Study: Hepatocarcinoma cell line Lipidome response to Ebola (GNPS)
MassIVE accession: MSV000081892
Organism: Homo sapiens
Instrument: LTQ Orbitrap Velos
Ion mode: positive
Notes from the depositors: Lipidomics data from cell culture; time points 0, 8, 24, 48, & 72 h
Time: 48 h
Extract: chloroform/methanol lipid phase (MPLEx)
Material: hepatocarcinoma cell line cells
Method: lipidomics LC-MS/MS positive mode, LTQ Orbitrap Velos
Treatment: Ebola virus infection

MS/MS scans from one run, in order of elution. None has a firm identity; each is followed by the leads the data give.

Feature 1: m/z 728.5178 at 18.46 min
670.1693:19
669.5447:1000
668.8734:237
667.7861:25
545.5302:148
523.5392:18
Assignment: Composition C38H76NNaO8P+; not identified further. This scan alone may not settle the call. Much of the strong signal is not assigned to this ion.

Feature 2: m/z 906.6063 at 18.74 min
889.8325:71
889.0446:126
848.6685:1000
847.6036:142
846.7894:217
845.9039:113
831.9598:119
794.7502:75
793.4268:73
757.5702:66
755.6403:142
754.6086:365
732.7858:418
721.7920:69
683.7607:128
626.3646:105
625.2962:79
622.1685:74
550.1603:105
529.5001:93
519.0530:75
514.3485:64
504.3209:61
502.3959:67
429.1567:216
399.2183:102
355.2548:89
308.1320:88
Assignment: Ion formula probably C47H89NO13P+. This scan alone may not settle the call. Much of the strong signal is not assigned to this ion.

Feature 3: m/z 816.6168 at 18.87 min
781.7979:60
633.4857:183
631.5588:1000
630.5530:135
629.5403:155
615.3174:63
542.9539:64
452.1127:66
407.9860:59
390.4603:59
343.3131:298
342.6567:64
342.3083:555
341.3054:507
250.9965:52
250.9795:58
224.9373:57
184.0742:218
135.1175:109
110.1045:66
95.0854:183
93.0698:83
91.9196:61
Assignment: Fragments with one fitting formula: 135.1175 C10H15+, 95.0854 C7H11+, 93.0698 C7H9+. No formula scored well. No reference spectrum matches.

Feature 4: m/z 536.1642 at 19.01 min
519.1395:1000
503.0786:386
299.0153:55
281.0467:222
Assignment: Reads as siloxane background ion. This scan alone may not settle the call. Estimated probability 0.93.

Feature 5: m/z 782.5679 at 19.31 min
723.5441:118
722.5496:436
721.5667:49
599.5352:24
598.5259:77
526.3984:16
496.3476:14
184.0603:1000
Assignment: Probably PC 36:4, C44H80NO8P, as [M+H]+. Estimated probability 0.76.
Fragment ions: m/z 184.0603 C8H10NO4+; m/z 722.5496 C42H77NO6P+ loss of C2H4O2

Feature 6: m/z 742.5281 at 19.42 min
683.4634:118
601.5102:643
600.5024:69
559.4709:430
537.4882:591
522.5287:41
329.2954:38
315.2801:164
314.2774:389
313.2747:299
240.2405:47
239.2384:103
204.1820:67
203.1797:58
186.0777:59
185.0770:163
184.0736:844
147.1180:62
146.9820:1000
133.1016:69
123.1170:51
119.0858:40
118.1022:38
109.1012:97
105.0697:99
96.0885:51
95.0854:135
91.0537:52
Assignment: Ion formula probably C41H75NO8P+. What was isolated is the M+2 isotope of that ion. Estimated probability 0.82.

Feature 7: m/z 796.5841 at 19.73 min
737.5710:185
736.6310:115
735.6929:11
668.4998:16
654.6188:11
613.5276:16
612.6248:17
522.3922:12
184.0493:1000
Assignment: Ion formula probably C45H83NO8P+.
Fragment ions: m/z 737.5710 C43H80NO6P+•

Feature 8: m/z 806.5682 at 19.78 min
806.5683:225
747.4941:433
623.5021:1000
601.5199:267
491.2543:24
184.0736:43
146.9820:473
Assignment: Probably PC 36:3, C44H82NO8P, as [M+Na]+. Estimated probability 0.83.
Fragment ions: m/z 146.9820 C2H5NaO4P+; m/z 601.5199 C39H69O4+; m/z 747.4941 C41H73NaO8P+ loss of C3H9N; m/z 806.5683 C44H82NNaO8P+ (precursor)

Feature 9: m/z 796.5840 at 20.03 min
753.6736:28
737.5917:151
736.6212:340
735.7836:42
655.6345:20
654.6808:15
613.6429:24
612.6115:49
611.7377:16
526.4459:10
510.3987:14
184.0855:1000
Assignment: Composition C45H83NO8P+; not identified further. This scan alone may not settle the call. Estimated probability 0.91.

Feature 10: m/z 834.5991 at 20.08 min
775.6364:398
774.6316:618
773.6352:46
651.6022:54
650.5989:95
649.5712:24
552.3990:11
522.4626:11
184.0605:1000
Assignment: Probably PC 40:6, C48H84NO8P, as [M+H]+.

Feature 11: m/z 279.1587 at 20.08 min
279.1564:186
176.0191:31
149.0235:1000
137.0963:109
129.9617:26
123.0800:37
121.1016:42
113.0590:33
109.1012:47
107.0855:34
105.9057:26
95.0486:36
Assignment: [M+H]+ of C16H22O4; a weak lead is Dibutyl phthalate, CCCCOC(=O)c1ccccc1C(=O)OCCCC or something close to it. Likely class: Benzene and substituted derivatives. Estimated probability 0.50.
Possible structures for C16H22O4 [M+H]+ (probability): Dibutyl phthalate, CCCCOC(=O)c1ccccc1C(=O)OCCCC 0.50; Diisobutyl phthalate, CC(C)COC(=O)c1ccccc1C(=O)OCC(C)C 0.07; MEHP, CCCCC(CC)COC(=O)c1ccccc1C(=O)O 0.05; other 0.38
Fragment ions: m/z 109.1012 C8H13+ loss of C8H10O4; m/z 121.1016 C9H13+ loss of C7H10O4; m/z 137.0963 C9H13O+ loss of C7H10O3; m/z 149.0235 C8H5O3+ loss of C8H18O; m/z 279.1564 C16H23O4+ (precursor)

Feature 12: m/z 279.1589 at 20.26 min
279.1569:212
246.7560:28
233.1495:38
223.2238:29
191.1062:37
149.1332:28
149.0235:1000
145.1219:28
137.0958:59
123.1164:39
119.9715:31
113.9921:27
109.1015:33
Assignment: [M+H]+ of C16H22O4; a weak lead is Dibutyl phthalate, CCCCOC(=O)c1ccccc1C(=O)OCCCC or something close to it. Likely class: Benzene and substituted derivatives. Estimated probability 0.51.
Possible structures for C16H22O4 [M+H]+ (probability): Dibutyl phthalate, CCCCOC(=O)c1ccccc1C(=O)OCCCC 0.51; Diisobutyl phthalate, CC(C)COC(=O)c1ccccc1C(=O)OCC(C)C 0.07; MEHP, CCCCC(CC)COC(=O)c1ccccc1C(=O)O 0.05; other 0.37
Fragment ions: m/z 137.0958 C9H13O+ loss of C7H10O3; m/z 149.0235 C8H5O3+ loss of C8H18O; m/z 279.1569 C16H23O4+ (precursor)

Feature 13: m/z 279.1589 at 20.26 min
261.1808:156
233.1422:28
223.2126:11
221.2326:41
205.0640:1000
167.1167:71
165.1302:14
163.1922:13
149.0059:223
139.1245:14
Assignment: Composition C16H23O4+; not identified further. This scan alone may not settle the call. Much of the strong signal is not assigned to this ion.

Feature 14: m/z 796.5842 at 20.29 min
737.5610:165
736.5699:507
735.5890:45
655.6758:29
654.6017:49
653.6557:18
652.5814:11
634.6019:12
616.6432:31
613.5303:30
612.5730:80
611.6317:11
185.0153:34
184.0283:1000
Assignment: Ion formula probably C45H83NO8P+. Likely class: Glycerophospholipids. This scan alone may not settle the call. Estimated probability 0.85.
Fragment ions: m/z 184.0283 C8H9O3P+•; m/z 612.5730 C41H74NO2+ loss of C4H9O6P; m/z 654.6017 C40H80NO5+ loss of C5H3O3P

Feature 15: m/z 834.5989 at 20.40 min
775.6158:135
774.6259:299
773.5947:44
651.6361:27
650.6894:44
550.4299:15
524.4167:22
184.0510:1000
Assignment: Ion formula probably C48H85NO8P+.
